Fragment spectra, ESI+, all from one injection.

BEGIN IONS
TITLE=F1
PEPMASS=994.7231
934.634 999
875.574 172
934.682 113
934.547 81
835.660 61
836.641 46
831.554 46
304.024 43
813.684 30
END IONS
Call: Tentatively the lipid Hex2Cer 42:2;O2 (C54H101NO13, [M+Na]+). This ion alone may not settle the call. (p = 0.53). RT = 7.7 min

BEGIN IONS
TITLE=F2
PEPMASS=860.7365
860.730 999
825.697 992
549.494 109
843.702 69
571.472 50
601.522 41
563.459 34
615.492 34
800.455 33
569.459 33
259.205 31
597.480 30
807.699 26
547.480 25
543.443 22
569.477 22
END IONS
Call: Neutral losses: H2O + NH3 to 825.697. Ion C53H98NO7+, likely [M+NH4]+ of C53H94O7; structure open. Likely class: Glycerolipids. (p = 0.92). RT = 8.8 min

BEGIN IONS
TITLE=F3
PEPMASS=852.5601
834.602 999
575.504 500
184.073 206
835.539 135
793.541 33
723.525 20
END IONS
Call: Ion formula C43H83NO13P+; adduct and structure open. This scan alone may not settle the call. RT = 5.3 min

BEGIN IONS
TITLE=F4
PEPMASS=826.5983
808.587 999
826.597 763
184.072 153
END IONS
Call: Neutral losses: H2O to 808.587. Likely the lipid PC 38:4;O (C46H84NO9P, [M+H]+). (p = 0.71). RT = 5.3 min

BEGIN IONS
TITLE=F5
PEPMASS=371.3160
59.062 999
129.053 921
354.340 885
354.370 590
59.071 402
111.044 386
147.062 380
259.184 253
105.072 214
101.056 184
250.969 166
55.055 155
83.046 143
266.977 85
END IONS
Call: Ion formula C22H43O4+; adduct and structure open. This scan alone may not settle the call. RT = 5.0 min

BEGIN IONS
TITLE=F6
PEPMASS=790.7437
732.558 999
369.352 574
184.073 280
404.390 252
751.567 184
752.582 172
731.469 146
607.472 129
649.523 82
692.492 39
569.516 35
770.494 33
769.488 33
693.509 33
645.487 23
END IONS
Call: Ion formula probably C54H96NO2+. RT = 6.0 min

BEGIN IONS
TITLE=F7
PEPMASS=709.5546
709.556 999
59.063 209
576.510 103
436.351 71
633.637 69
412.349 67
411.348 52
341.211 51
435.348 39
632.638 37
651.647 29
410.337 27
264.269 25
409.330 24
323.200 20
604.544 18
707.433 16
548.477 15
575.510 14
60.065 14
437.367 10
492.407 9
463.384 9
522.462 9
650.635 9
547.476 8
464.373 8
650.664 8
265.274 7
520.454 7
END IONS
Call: Ion formula probably C47H74NaO3+. This ion alone may not settle the call. RT = 8.9 min

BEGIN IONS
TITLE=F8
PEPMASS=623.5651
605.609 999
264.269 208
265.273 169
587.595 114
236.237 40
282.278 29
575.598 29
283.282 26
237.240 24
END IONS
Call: Ion formula C39H75O5+; adduct and structure open. Much of the strong signal is not assigned to this ion. RT = 8.5 min

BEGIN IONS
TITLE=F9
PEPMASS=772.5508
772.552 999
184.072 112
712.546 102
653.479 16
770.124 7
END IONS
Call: Likely the lipid PC 34:3;O (C42H78NO9P, [M+H]+). (p = 0.78). RT = 5.5 min

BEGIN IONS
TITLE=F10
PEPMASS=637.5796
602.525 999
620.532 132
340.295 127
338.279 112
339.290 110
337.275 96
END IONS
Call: Ion formula C40H77O5+; adduct and structure open. RT = 7.7 min

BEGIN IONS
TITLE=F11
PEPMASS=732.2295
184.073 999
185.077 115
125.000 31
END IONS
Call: Ranked ion formulas (unconfirmed): C36H39NNaO14+ 0.15. RT = 6.6 min

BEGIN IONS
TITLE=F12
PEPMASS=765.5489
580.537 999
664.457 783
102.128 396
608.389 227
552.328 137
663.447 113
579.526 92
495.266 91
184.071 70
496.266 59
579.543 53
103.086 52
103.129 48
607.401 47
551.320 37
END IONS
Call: By mass alone: 103.086 C4H11N2O+, 102.128 C6H16N+. RT = 7.5 min

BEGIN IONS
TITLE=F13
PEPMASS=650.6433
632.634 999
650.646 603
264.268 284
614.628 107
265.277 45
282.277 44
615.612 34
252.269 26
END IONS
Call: Tentatively the lipid Cer 42:1;O2 (C42H83NO3, [M+H]+). (p = 0.54). RT = 8.4 min

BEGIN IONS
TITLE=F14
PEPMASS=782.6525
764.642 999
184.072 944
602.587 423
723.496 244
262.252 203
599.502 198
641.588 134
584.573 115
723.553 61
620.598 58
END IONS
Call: Neutral losses: H2O to 764.642, C6H12O6 to 602.587. RT = 7.5 min

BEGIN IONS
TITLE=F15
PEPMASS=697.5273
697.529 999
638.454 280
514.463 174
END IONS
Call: Neutral losses: C3H9N to 638.454. Ion C37H75N2NaO6P+, likely [M+Na]+ of C37H75N2O6P; structure open. (p = 0.88). RT = 5.0 min

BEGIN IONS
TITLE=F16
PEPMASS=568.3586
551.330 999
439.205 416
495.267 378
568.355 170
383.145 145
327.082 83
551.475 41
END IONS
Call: Neutral losses: NH3 to 551.330. Ion C34H51NO4P+, likely [M+NH4]+ of C34H47O4P; structure open. (p = 0.90). RT = 5.6 min.
Candidates for C34H47O4P [M+NH4]+, with the chance of each: 0.22 bis(2,4-ditert-butylphenyl) phenyl phosphate, CC(C)(C)c1ccc(OP(=O)(Oc2ccccc2)Oc2ccc(C(C)(C)C)cc2C(C)(C)C)c(C(C)(C)C)c1 | 0.12 CC(C)(C)c1ccc(OP(=O)(Oc2ccc(C(C)(C)C)cc2)Oc2ccc(C(C)(C)C)cc2C(C)(C)C)cc1 (in silico) | 0.66 other

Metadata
Sample metadata: method: reversed-phase LC-MS positive mode QTOF; run type: pooled QC
Project: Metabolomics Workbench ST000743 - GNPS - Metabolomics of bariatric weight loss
